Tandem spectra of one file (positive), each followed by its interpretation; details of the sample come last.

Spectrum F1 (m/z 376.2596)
137.8634	29
209.1276	37	C11H17N2O2+
292.2010	34	C16H26N3O2+ loss of C5H8O
293.1854	45	C16H25N2O3+ loss of C5H9N
297.7505	38
302.1866	122	C17H24N3O2+ loss of C4H10O
376.2600	999	C21H34N3O3+ (precursor)
Call: Tentatively CC(C)(C)C(=O)Nc1cc(NC(=O)C(C)(C)C)cc(NC(=O)C(C)(C)C)c1 or a related isomer (C21H33N3O3, [M+H]+). (p = 0.52). Retention time: 668 s.
Ranked candidates for C21H33N3O3 [M+H]+: CC(C)(C)C(=O)Nc1cc(NC(=O)C(C)(C)C)cc(NC(=O)C(C)(C)C)c1: 0.33; N-[3,5-bis(2-methylbutanoylamino)phenyl]-2-methylbutanamide, CCC(C)C(=O)Nc1cc(NC(=O)C(C)CC)cc(NC(=O)C(C)CC)c1: 0.10; CC(C)(C)C(=O)Nc1ccc(NC(=O)C(C)(C)C)c(NC(=O)C(C)(C)C)c1: 0.03; none of these: 0.54

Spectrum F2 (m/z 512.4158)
71.0854	122	C5H11+
85.1010	112	C6H13+
89.0596	799	C4H9O2+
117.0908	37
120.0344	32
133.0859	472	C6H13O3+
177.1120	257	C8H17O4+
181.1465	35
184.2307	52
221.1383	79	C10H21O5+
257.2475	208	C16H33O2+
278.2936	37
301.2736	142
327.2012	276	C14H31O8+
451.3628	59	C24H51O7+ loss of C2H7NO
495.3889	999	C26H55O8+ loss of NH3
512.4153	212	C26H58NO8+ (precursor)
Call: Tentatively Dodecylheptaglycol, CCCCCCCCCCCCOCCOCCOCCOCCOCCOCCOCCO or a related isomer (C26H54O8, [M+NH4]+). Likely class: Organooxygen compounds. (p = 0.52). Retention time: 682 s.
Ranked candidates for C26H54O8 [M+NH4]+: Dodecylheptaglycol, CCCCCCCCCCCCOCCOCCOCCOCCOCCOCCOCCO: 0.39; none of these: 0.61

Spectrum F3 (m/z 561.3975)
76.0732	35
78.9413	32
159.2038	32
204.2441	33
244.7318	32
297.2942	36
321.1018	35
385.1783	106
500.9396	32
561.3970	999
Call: The ion is C28H58NaO9+. This ion alone may not settle the call. Retention time: 685 s.

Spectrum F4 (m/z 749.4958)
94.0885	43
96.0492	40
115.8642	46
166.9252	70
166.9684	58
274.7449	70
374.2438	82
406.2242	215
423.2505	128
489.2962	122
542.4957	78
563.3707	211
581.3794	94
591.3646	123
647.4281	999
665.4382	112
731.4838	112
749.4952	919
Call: Mass differences fit H2O to 731.4838. Retention time: 706 s.

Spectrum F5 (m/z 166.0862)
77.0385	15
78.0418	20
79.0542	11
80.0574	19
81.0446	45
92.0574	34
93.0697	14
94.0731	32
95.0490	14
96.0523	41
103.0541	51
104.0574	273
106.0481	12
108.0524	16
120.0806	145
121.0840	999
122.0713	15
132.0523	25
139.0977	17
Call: The ion is C9H12NO2+. Much of the strong signal is not assigned to this ion. Retention time: 712 s.

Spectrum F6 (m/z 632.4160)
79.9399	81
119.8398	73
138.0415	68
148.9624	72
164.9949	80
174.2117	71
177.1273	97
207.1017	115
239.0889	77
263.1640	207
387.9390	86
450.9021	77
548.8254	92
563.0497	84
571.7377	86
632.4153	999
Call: Best ion formula, uncertain: C36H58NO8+. This scan alone may not settle the call. Retention time: 720 s.

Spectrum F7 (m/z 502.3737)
71.0853	97	C5H11+
85.1009	122	C6H13+
89.0595	420
90.8813	73
121.0646	211	C8H9O+
133.0858	458
136.0853	63
147.0804	63	C10H11O+
151.8792	71
165.0910	183	C10H13O2+
175.8475	64
177.1120	124
209.1172	114	C12H17O3+
222.2819	54
247.2056	174	C17H27O+
278.0193	63
288.0795	62
291.2319	340
335.2579	74
359.2063	799	C18H31O7+
485.3473	999	C27H49O7+ loss of NH3
502.3723	110	C27H52NO7+ (precursor)
Call: Tentatively CCCCCCCCCc1ccc(OCCOCCOCCOCCOCCOCCO)cc1 or a related isomer (C27H48O7, [M+NH4]+). Likely class: Benzene and substituted derivatives. (p = 0.51). Retention time: 722 s.
Ranked candidates for C27H48O7 [M+NH4]+: CCCCCCC(C)(C)c1ccc(OCCOCCOCCOCCOCCOCCO)cc1: 0.21; CCCCCCCCCc1ccc(OCCOCCOCCOCCOCCOCCO)cc1: 0.14; none of these: 0.65

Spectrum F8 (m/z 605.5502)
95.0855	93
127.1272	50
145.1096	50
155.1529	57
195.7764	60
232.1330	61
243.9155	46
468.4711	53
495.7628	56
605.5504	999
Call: Best ion formula, uncertain: C39H73O4+. Retention time: 730 s.

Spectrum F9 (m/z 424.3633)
68.9598	34
89.0595	465
122.9630	36
130.1153	37
133.0857	456
133.8858	32
151.0962	56	C6H15O4+
177.1121	102
195.1230	57	C8H19O5+
239.1487	999	C10H23O6+
248.9004	36
282.2276	35
315.1618	35
Call: [M+NH4]+ of C22H46O6; probably Laureth-5, CCCCCCCCCCCCOCCOCCOCCOCCOCCO or a near isomer. Likely class: Organooxygen compounds. (p = 0.76). Retention time: 739 s.
Ranked candidates for C22H46O6 [M+NH4]+: Laureth-5, CCCCCCCCCCCCOCCOCCOCCOCCOCCO: 0.48; CCCCCCCCCCC(C)OCCOCCOCCOCCOCCO: 0.17; CCCCCCCCCC(CC)OCCOCCOCCOCCOCCO: 0.09; CCCCCCCC(CCCC)OCCOCCOCCOCCOCCO: 0.04; none of these: 0.22

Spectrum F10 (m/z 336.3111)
71.0854	302	C5H11+
85.0064	59
85.1010	233	C6H13+
89.0596	999
101.9598	62
133.0857	381
151.0963	808	C6H15O4+
262.7057	62
268.9348	65
319.2839	326	C18H39O4+ loss of NH3
330.1362	72
Call: [M+NH4]+ of C18H38O4; probably Triethylene Glycol Monododecyl Ether, CCCCCCCCCCCCOCCOCCOCCO or a near isomer. Likely class: Organooxygen compounds. (p = 0.70). Retention time: 749 s.
Ranked candidates for C18H38O4 [M+NH4]+: Triethylene Glycol Monododecyl Ether, CCCCCCCCCCCCOCCOCCOCCO: 0.70; 2-[2-[2-(10-methylundecoxy)ethoxy]ethoxy]ethanol, CC(C)CCCCCCCCCOCCOCCOCCO: 0.06; 2-[2-[2-(3-methylundecoxy)ethoxy]ethoxy]ethanol, CCCCCCCCC(C)CCOCCOCCOCCO: 0.05; 2-[2-[2-(9-methylundecoxy)ethoxy]ethoxy]ethanol, CCC(C)CCCCCCCCOCCOCCOCCO: 0.04; 2-[2-[2-(5-methylundecoxy)ethoxy]ethoxy]ethanol, CCCCCCC(C)CCCCOCCOCCOCCO: 0.03; none of these: 0.12

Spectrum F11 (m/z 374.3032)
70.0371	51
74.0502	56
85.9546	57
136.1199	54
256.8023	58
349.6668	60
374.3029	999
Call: The ion is C22H41NNaO2+. This ion alone may not settle the call. Retention time: 752 s.

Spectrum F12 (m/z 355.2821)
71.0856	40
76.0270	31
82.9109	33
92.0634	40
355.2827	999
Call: The ion is C19H40NaO4+. This ion alone may not settle the call. Retention time: 767 s.

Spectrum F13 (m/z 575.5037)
81.0697	100	C6H9+
83.0853	34	C6H11+
95.0854	115	C7H11+
109.1012	40	C8H13+
193.8318	34
238.1739	34
351.2571	32
446.3385	35
544.0925	30
575.5045	999	C37H67O4+ (precursor)
Call: Best ion formula, uncertain: C37H67O4+. Retention time: 773 s.

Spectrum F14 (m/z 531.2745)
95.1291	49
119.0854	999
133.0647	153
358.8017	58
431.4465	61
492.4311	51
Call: By mass alone: 119.0854 C9H11+. Tentative formulas, best first: C33H39O6+ (60% of fragment height). Retention time: 776 s.

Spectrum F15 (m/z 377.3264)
71.0854	365	C5H11+
85.1010	171	C6H13+
89.0595	999
92.9132	74
130.0861	90
133.0857	561
145.1501	89
164.9591	88
177.1124	115
195.1226	558	C8H19O5+
377.3252	194	C21H45O5+ (precursor)
Call: Tentatively 2-[2-[2-(2-tridecoxyethoxy)ethoxy]ethoxy]ethanol, CCCCCCCCCCCCCOCCOCCOCCOCCO or a related isomer (C21H44O5, [M+H]+). Likely class: Organooxygen compounds. (p = 0.56). Retention time: 778 s.
Ranked candidates for C21H44O5 [M+H]+: 2-[2-[2-(2-tridecoxyethoxy)ethoxy]ethoxy]ethanol, CCCCCCCCCCCCCOCCOCCOCCOCCO: 0.56; none of these: 0.44

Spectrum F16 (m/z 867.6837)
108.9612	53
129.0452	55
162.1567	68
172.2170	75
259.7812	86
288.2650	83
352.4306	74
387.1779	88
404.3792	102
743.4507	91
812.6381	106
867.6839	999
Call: The ion is C53H96KO6+. This ion alone may not settle the call. Retention time: 798 s.

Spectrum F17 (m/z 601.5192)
79.0540	26	C6H7+
81.0697	69	C6H9+
83.0855	29	C6H11+
93.0698	29	C7H9+
95.0854	92	C7H11+
109.1010	46	C8H13+
135.1170	36	C10H15+
232.0306	26
265.2528	32	C18H33O+
280.7506	28
299.1630	28
310.3197	27
351.4169	25
601.5193	999	C39H69O4+ (precursor)
Call: Best ion formula, uncertain: C39H69O4+. Likely class: Glycerolipids. (p = 0.85). Retention time: 798 s.

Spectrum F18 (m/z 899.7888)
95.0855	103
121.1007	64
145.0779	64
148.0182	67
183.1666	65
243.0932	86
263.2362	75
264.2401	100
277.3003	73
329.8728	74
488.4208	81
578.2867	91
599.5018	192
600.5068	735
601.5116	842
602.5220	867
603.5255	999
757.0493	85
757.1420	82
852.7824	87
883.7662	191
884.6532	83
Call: The ion is C57H104NO6+. The selected precursor is its M+1 isotope peak. Retention time: 808 s.

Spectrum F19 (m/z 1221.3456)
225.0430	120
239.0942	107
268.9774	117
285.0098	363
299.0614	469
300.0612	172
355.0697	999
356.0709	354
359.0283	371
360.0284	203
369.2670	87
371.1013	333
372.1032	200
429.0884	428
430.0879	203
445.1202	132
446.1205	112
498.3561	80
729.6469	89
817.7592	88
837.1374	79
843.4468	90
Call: Likely siloxane background ion. (p = 0.95). Retention time: 840 s.

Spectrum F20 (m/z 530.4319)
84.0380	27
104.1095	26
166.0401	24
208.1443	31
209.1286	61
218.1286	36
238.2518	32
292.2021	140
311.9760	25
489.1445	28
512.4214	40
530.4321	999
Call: Mass differences fit H2O to 512.4214. Tentative formulas, best first: C32H56N3O3+ (62% of fragment height). Top candidate: [M+H]+ of C32H55N3O3. Assuming C32H56N3O3+: fragment formulas: 512.4214 C32H54N3O2+, 292.2021 C16H26N3O2+, 238.2518 C16H32N+, 218.1286 C12H16N3O+, 209.1286 C11H17N2O2+, 208.1443 C11H18N3O+. Retention time: 845 s.

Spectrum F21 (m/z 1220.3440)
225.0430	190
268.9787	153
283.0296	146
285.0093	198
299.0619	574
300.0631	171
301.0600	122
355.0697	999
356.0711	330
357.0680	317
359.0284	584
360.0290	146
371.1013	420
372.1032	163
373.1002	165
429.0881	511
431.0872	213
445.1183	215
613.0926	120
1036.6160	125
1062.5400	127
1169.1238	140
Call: Likely siloxane background ion. (p = 0.95). Retention time: 847 s.

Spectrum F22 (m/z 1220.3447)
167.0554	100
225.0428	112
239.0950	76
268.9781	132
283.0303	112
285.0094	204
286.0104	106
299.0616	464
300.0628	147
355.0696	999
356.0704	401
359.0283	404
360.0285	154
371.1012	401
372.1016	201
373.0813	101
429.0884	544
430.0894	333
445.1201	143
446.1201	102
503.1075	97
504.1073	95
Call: Likely siloxane background ion. (p = 0.95). Retention time: 876 s.

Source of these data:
Sample origin: Bifidobacterium longum
Instrument: Orbitrap Fusion Lumos
Preparation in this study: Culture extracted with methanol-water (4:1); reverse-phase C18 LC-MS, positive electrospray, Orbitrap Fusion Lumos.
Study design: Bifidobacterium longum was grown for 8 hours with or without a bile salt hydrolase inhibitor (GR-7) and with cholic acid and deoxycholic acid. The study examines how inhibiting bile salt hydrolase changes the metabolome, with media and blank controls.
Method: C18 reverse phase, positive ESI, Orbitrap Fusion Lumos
Extract: methanol-water (4:1)
Time: 8 hours
Treatment: cholic acid and deoxycholic acid without GR-7
Material: culture
Study: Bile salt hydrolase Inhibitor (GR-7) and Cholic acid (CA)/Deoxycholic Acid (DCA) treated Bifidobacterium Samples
Tags: Bifidobacterium, Bile Acids, GR-7
